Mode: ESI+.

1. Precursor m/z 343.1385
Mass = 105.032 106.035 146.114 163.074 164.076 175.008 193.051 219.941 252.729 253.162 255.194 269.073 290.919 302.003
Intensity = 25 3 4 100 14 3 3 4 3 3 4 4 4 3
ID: Best ion formula, uncertain: C16H23O8+. Another ion of the same compound would help confirm this. (p = 0.60). Observed at 47 s.
Peaks:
- 105.032: C7H5O+
- 163.074: C10H11O2+ (C6H12O6 lost)

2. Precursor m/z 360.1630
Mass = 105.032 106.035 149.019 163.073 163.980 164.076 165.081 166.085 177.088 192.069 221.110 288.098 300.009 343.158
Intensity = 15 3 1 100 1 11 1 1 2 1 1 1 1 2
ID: Best ion formula, uncertain: C16H26NO8+. This scan alone may not settle the call. (p = 0.54). Observed at 51 s.
Peaks:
- 105.032: C7H5O+
- 163.073: C10H11O2+ (C6H15NO6 lost)

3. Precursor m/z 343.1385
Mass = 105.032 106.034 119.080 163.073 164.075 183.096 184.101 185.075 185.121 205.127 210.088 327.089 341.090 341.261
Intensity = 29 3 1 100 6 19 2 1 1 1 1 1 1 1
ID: Best ion formula, uncertain: C16H23O8+. Another ion of the same compound would help confirm this. (p = 0.59). Observed at 83 s.
Peaks:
- 105.032: C7H5O+
- 163.073: C10H11O2+ (C6H12O6 lost)

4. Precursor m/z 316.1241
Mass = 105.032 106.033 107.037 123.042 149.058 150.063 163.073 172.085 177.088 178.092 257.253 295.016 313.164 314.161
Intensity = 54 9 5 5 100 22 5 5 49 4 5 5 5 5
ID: [M+H]+ of C18H18O5; best candidate, uncertain: Diethylene glycol dibenzoate, O=C(OCCOCCOC(=O)c1ccccc1)c1ccccc1. What was isolated is the M+1 isotope of that ion. (p = 0.62). Observed at 85 s.

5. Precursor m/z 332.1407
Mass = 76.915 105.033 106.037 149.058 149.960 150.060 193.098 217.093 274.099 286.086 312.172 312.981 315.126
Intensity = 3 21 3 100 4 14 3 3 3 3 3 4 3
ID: Best ion formula, uncertain: C17H19FN3O3+. The call may need more than this one scan. (p = 0.60). Observed at 86 s.
Peaks:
- 149.058: C9H9O2+ (C8H10FN3O lost)

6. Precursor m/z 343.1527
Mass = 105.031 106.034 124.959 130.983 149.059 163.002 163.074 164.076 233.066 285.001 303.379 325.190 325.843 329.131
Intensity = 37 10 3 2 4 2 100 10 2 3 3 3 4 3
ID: [M+H]+ of C20H22O5; a weak lead is Di(propylene glycol) dibenzoate, CC(COCC(C)OC(=O)c1ccccc1)OC(=O)c1ccccc1 or something close to it. This scan alone may not settle the call. (p = 0.66). Observed at 94 s.
Chance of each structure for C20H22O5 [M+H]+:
- Di(propylene glycol) dibenzoate, CC(COCC(C)OC(=O)c1ccccc1)OC(=O)c1ccccc1 (47%)
- 2-(2-benzoyloxypropoxy)propyl benzoate, CC(COC(=O)c1ccccc1)OCC(C)OC(=O)c1ccccc1 (16%)
- 3-(3-benzoyloxypropoxy)propyl benzoate, O=C(OCCCOCCCOC(=O)c1ccccc1)c1ccccc1 (5%)
- 2-(1-benzoyloxypropan-2-yloxy)propyl benzoate, CC(COC(=O)c1ccccc1)OC(C)COC(=O)c1ccccc1 (5%)
- other (27%)
Peaks:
- 105.031: C7H5O+
- 149.059: C9H9O2+ (C11H14O3 lost)
- 163.074: C10H11O2+ (C10H12O3 lost)

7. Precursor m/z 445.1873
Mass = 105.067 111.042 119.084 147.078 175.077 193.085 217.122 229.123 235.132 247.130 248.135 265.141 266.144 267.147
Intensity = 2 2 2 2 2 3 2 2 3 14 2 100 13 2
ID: Best ion formula, uncertain: C22H30NaO8+. This scan alone may not settle the call. (p = 0.58). Observed at 148 s.

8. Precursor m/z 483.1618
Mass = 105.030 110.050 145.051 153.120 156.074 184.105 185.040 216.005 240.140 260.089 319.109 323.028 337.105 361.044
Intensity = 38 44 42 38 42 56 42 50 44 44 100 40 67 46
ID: Best ion formula, uncertain: C21H32KO10+. Another ion of the same compound would help confirm this. Observed at 151 s.

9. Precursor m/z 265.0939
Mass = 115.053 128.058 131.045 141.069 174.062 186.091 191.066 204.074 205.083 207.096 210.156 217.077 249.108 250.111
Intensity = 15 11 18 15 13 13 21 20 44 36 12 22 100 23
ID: Best ion formula, uncertain: C16H13N2O2+. This scan alone may not settle the call. Much of the strong signal is not assigned to this ion. Observed at 159 s.

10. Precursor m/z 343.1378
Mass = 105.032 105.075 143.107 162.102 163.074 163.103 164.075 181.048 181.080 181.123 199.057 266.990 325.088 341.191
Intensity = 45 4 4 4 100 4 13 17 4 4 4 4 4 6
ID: Best ion formula, uncertain: C17H19N4O4+. This scan alone may not settle the call. (p = 0.76). Observed at 164 s.
Peaks:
- 105.032: C7H5O+
- 163.074: C10H11O2+ (C7H8N4O2 lost)
- 181.048: C9H9O4+ (C8H10N4 lost)

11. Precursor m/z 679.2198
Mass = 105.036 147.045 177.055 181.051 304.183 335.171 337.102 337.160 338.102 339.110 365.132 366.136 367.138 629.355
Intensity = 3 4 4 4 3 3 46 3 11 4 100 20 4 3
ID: Best ion formula, uncertain: C30H40NaO16+. Another ion of the same compound would help confirm this. (p = 0.56). Observed at 188 s.

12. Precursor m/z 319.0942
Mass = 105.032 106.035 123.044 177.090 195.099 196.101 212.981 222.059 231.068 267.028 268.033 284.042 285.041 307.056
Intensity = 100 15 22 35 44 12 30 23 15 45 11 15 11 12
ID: Best ion formula, uncertain: C18H16NaO4+. Much of the strong signal is not assigned to this ion. Observed at 231 s.

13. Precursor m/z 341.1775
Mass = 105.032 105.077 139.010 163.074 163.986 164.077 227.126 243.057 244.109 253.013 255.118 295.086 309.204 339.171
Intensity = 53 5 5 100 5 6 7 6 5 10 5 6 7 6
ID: Best ion formula, uncertain: C21H25O4+. This scan alone may not settle the call. (p = 0.79). Observed at 243 s.
Peaks:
- 105.032: C7H5O+
- 163.074: C10H11O2+ (C11H14O2 lost)
- 227.126: C12H19O4+ (C9H6 lost)
- 255.118: C20H15+ (CH10O4 lost)

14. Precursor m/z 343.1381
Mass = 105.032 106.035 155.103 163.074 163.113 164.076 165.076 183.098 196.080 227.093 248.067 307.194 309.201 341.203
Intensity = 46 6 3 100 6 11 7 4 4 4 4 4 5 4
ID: Best ion formula, uncertain: C16H23O8+. (p = 0.65). Observed at 246 s.
Chance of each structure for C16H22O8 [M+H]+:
- O=C(OCCCOC1OC(CO)C(O)C(O)C1O)c1ccccc1 (in silico) (10%)
- other (90%)
Peaks:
- 105.032: C7H5O+
- 163.074: C10H11O2+ (C6H12O6 lost)

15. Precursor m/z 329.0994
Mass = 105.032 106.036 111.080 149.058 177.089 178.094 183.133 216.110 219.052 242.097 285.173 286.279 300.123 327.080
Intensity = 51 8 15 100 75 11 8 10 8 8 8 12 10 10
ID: Best ion formula, uncertain: C16H18NaO6+. (p = 0.62). Observed at 272 s.
Peaks:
- 111.080: C7H11O+

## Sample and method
Source: Homo sapiens
MS platform: maXis
Material: skin swab
Data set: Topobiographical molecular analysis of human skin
